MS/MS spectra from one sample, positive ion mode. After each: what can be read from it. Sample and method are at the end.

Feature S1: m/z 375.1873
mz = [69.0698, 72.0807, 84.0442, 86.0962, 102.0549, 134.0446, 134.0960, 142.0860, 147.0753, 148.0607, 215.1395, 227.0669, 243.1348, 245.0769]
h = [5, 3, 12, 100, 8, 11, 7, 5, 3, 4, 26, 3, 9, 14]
assignment = ["C5H9+", "", "C4H6NO+", "C5H12N+", "C4H8NO2+", "C4H8NO4+", "C9H12N+", "C7H12NO2+", "", "C5H10NO4+", "C10H19N2O3+", "", "", "C9H13N2O6+"]
Result: Ion formula probably C15H27N4O7+. tR 1.4 min.
Structure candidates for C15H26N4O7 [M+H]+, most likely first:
- Ile-Glu-Asn, CCC(C)C(N)C(=O)NC(CCC(=O)O)C(=O)NC(CC(N)=O)C(=O)O: 0.13
- Glu-Ile-Asn, CCC(C)C(NC(=O)C(N)CCC(=O)O)C(=O)NC(CC(N)=O)C(=O)O: 0.10
- Glu-Leu-Asn, CC(C)CC(NC(=O)C(N)CCC(=O)O)C(=O)NC(CC(N)=O)C(=O)O: 0.07
- Leu-Glu-Asn, CC(C)CC(N)C(=O)NC(CCC(=O)O)C(=O)NC(CC(N)=O)C(=O)O: 0.06
- something else: 0.64

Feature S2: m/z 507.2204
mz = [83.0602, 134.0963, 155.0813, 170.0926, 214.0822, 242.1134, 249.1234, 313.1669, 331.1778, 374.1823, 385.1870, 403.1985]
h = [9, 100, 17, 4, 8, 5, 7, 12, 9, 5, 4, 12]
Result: Low-mass fragments fit 155.0813 C7H11N2O2+, 134.0963 C9H12N+, 83.0602 C4H7N2+. Ranked ion formulas (unconfirmed): C22H31N6O8+ (score 0.10, explains 100%). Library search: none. tR 1.4 min.

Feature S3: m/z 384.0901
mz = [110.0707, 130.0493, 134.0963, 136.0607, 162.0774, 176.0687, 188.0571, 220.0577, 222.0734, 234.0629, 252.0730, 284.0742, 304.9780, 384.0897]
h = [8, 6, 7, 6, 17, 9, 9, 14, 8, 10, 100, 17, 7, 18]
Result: The ion is C14H19NNaO10+. Another ion of the same compound would help confirm this. tR 1.5 min.

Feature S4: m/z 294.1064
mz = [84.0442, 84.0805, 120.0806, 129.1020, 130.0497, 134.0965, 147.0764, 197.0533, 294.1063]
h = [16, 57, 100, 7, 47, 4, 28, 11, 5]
assignment = ["C4H6NO+", "C5H10N+", "C8H10N+", "C6H13N2O+", "C5H8NO3+", "", "C5H11N2O3+", "C6H10N2NaO4+ (C5H7NO lost)", "precursor"]
Result: C11H17N3NaO5+; most likely C11H17N3O5 as [M+Na]+. No structure assigned. Another ion of the same compound would help confirm this. tR 1.5 min.

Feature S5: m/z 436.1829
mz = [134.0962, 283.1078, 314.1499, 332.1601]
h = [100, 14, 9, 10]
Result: Low-mass fragments fit 134.0962 C9H12N+. No formula scored well. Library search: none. tR 1.5 min.

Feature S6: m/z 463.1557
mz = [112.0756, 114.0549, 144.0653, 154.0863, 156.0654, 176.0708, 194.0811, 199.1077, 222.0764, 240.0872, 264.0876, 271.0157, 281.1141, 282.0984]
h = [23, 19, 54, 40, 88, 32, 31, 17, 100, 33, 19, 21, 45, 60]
assignment = ["C6H10NO+", "C5H8NO2+", "C6H10NO3+", "C8H12NO2+", "C7H10NO3+", "C10H10NO2+", "C10H12NO3+", "C9H15N2O3+", "C11H12NO4+", "C11H14NO5+", "", "", "", "C16H14N2O3+•"]
Result: C18H27N2O12+; most likely C18H26N2O12 as [M+H]+. No structure assigned. tR 1.6 min.

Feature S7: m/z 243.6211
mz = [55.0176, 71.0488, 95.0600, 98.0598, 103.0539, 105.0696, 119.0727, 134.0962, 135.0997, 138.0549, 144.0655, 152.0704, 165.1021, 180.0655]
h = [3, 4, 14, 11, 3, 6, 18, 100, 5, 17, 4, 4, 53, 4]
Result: No formula scored well. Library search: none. tR 1.6 min.

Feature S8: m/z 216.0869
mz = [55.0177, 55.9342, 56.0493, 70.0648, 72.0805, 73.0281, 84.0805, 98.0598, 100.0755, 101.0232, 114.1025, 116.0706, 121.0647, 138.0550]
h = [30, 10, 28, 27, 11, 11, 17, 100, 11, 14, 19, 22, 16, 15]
assignment = ["C3H3O+", "", "C3H6N+", "C4H8N+", "C4H10N+", "C3H5O2+", "C5H10N+", "C5H8NO+", "C5H10NO+", "C4H5O3+", "", "C5H10NO2+", "C8H9O+ (CH5NO4 lost)", "C7H8NO2+ (C2H6O3 lost)"]
Result: C9H14NO5+; most likely C9H13NO5 as [M+H]+. No structure assigned. tR 1.6 min.

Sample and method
Species: Amycolatopsis japonicum
Acquired on: Orbitrap ID-X
Preparation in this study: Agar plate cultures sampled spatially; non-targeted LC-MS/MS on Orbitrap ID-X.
Run details: genotype: EDDS gene deletion mutant; setting: agar plate
Data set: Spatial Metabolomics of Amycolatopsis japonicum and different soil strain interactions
